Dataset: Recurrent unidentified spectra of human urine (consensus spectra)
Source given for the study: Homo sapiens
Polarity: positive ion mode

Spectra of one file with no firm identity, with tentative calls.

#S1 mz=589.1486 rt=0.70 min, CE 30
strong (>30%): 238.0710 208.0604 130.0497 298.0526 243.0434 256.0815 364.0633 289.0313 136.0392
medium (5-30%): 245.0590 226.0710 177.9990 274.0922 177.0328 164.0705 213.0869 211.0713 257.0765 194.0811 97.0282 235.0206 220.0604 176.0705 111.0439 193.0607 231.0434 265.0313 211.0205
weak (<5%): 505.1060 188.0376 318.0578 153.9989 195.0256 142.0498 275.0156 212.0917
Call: By mass alone: 136.0392 C7H6NO2+, 130.0497 C5H8NO3+, 111.0439 C6H7O2+, 97.0282 C5H5O2+.

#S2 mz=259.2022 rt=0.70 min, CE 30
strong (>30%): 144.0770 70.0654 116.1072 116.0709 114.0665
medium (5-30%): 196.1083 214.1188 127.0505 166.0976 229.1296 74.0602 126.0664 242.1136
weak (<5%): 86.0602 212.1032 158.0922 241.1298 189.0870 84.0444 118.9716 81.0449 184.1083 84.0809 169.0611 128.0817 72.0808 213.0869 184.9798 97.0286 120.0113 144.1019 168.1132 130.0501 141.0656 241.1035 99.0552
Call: By mass alone: 116.1072 C6H14NO+, 116.0709 C5H10NO2+, 74.0602 C3H8NO+, 70.0654 C4H8N+.

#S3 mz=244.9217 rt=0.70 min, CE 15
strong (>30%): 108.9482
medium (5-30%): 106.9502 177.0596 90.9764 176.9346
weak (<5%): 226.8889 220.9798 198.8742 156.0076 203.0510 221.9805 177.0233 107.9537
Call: Likely inorganic or metal-containing ion. Confidence 0.80.

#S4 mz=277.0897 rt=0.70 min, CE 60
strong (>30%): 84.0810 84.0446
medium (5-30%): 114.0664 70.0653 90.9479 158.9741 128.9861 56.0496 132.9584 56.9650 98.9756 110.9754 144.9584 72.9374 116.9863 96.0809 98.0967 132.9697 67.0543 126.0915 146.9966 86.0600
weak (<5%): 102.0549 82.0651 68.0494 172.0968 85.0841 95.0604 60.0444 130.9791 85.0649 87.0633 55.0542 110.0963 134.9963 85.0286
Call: By mass alone: 126.0915 C7H12NO+, 114.0664 C4H8N3O+, 98.0967 C6H12N+, 96.0809 C6H10N+, 86.0600 C4H8NO+, 84.0810 C5H10N+, 84.0446 C4H6NO+, 70.0653 C4H8N+, 67.0543 C5H7+, 56.0496 C3H6N+.

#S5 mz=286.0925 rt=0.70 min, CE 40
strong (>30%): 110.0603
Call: Ion formula C12H16NO7+; adduct and structure open. A better scan would help confirm this. Confidence 0.96.
Peak formulas, by exact mass: 110.0603: C6H8NO+
Chance of each structure for C12H15NO7 [M+H]+: Nc1ccc(OC2OC(C(=O)O)C(O)C(O)C2O)cc1 (0.09); Nc1ccccc1OC1OC(C(=O)O)C(O)C(O)C1O (0.09); not listed (0.82)

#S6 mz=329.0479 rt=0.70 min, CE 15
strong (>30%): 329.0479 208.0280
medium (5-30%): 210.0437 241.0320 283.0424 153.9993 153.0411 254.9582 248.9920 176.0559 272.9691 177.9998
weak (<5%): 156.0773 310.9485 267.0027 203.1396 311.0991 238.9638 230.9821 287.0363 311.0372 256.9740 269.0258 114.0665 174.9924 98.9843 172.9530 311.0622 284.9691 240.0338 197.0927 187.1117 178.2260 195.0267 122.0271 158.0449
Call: Precursor loses CH2O2 to 283.0424.

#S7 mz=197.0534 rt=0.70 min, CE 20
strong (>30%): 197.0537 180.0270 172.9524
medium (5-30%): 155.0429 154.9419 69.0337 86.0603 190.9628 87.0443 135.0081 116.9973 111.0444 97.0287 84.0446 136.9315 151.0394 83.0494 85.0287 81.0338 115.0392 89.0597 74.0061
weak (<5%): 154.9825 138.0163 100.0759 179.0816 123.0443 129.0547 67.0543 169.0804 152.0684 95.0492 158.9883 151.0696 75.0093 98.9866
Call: Precursor loses NH3 to 180.0270, C2H2O to 155.0429. By mass alone: 115.0392 C5H7O3+, 100.0759 C5H10NO+, 97.0287 C5H5O2+, 89.0597 C4H9O2+, 87.0443 C4H7O2+, 86.0603 C4H8NO+, 85.0287 C4H5O2+, 84.0446 C4H6NO+, 69.0337 C4H5O+.

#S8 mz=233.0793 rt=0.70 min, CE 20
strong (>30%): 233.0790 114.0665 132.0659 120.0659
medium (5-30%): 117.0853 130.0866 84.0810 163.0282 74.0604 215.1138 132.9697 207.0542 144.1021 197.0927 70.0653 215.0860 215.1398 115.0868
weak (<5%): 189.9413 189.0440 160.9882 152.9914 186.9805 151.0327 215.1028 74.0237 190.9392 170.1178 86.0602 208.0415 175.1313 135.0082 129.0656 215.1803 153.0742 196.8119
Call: By mass alone: 144.1021 C7H14NO2+, 130.0866 C6H12NO2+, 115.0868 C5H11N2O+, 114.0665 C4H8N3O+, 86.0602 C4H8NO+, 84.0810 C5H10N+, 74.0604 C3H8NO+, 74.0237 C2H4NO2+, 70.0653 C4H8N+.

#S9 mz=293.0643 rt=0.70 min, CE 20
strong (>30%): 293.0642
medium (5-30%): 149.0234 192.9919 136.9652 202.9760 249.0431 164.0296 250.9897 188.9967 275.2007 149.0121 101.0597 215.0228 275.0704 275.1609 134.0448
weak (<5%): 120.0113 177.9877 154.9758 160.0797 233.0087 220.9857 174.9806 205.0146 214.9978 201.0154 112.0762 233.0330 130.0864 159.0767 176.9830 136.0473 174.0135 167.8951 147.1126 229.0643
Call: By mass alone: 159.0767 C6H11N2O3+, 130.0864 C6H12NO2+, 112.0762 C6H10NO+, 101.0597 C5H9O2+.

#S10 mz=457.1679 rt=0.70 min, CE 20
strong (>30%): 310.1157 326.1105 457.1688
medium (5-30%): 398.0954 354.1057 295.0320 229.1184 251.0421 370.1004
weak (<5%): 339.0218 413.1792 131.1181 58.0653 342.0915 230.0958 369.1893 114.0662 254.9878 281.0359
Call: Precursor loses C3H9N to 398.0954.

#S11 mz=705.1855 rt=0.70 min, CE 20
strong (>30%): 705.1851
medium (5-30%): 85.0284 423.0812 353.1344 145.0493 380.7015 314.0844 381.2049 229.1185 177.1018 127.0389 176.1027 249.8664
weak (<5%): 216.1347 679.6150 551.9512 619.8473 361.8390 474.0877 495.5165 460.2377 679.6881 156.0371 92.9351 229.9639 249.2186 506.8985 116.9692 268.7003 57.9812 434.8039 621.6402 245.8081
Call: By mass alone: 127.0389 C6H7O3+, 85.0284 C4H5O2+.

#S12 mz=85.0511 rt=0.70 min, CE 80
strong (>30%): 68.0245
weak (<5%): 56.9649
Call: Ion formula C2H5N4+; adduct and structure open. Confidence 1.00.

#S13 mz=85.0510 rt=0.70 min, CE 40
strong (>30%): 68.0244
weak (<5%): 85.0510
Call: Ion formula C2H5N4+; adduct and structure open. A better scan would help confirm this. Confidence 0.98.

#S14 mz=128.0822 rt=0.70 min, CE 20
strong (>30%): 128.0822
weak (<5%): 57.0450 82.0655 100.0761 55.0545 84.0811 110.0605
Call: Ion formula C5H10N3O+; adduct and structure open.

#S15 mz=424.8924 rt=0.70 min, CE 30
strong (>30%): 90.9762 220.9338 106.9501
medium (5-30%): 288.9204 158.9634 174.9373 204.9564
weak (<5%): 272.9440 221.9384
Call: Likely inorganic or metal-containing ion. Confidence 0.80.

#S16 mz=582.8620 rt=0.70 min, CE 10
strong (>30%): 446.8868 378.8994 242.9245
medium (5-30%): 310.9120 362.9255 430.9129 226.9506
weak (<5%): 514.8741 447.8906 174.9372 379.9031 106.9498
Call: Likely inorganic or metal-containing ion. Confidence 0.80.
